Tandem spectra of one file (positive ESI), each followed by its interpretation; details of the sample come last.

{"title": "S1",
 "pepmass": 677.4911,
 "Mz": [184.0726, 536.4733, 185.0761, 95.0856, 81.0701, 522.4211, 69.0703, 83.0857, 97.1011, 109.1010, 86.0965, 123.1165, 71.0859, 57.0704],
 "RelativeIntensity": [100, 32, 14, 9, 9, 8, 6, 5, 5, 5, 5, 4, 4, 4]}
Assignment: Tentative composition C36H71NO8P+. What was isolated is the M+1 isotope of that ion. Confidence 0.84. Elutes at 24.4 min.

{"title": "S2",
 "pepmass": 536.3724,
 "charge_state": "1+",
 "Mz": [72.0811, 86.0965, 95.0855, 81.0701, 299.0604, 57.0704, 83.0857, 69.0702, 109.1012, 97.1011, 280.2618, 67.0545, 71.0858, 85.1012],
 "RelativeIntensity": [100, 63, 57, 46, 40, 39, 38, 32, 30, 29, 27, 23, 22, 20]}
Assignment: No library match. No confident formula. By mass alone: 109.1012 C8H13+, 97.1011 C7H13+, 95.0855 C7H11+, 86.0965 C5H12N+, 85.1012 C6H13+, 83.0857 C6H11+, 81.0701 C6H9+, 72.0811 C4H10N+, 71.0858 C5H11+, 69.0702 C5H9+, 67.0545 C5H7+, 57.0704 C4H9+. Commonly read as 86.0965 (leucine or isoleucine immonium), though other structures fit. Elutes at 24.6 min.

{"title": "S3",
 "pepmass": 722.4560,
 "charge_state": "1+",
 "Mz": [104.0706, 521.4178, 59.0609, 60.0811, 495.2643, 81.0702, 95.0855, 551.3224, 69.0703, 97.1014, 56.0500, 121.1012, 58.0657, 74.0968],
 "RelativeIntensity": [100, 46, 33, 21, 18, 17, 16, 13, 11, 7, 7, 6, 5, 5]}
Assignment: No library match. No confident formula. By mass alone: 121.1012 C9H13+, 104.0706 C4H10NO2+, 97.1014 C7H13+, 95.0855 C7H11+, 81.0702 C6H9+, 74.0968 C4H12N+, 69.0703 C5H9+, 60.0811 C3H10N+, 59.0609 C2H7N2+, 58.0657 C3H8N+, 56.0500 C3H6N+. Elutes at 24.4 min.

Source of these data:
Organism or sample type: Rhodococcus fascians
Instrument: Q Exactive Plus
Preparation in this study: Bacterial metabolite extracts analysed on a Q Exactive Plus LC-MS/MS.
Study design: Metabolite extracts of marine bacterial isolates from the Wadden Sea were submitted as reference data for microbeMASST. Each run is a different bacterial isolate, with no treatment comparison.
Sample: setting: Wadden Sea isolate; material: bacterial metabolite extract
Data set: microbeMASST submission MPI Bremen
Keywords: Bacteria, Metabolite extract
Repository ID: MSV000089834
